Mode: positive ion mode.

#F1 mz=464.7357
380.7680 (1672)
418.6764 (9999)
Reads as inorganic or metal-containing ion. This scan alone may not settle the call. Confidence 0.78. Eluted at 11.3 min. CE 35.

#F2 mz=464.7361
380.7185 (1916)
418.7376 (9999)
Reads as inorganic or metal-containing ion. This scan alone may not settle the call. Confidence 0.78. Eluted at 11.3 min. CE 35.

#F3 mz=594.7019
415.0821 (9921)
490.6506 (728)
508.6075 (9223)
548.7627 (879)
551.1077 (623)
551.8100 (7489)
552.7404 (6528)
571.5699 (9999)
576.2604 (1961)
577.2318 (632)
Reads as inorganic or metal-containing ion. Confidence 0.65. Eluted at 11.3 min. CE 35.

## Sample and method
Listed for the study as a whole: Petroselinum crispum, blank sample
Mass spectrometer: LTQ-FT (Thermo Fisher Scientific)
This injection: organism: Petroselinum crispum; treatment: cultivation shelf grown; cultivar: Paramount; tissue: shoot
Dataset: LC-MS analysis of parsley
Accession: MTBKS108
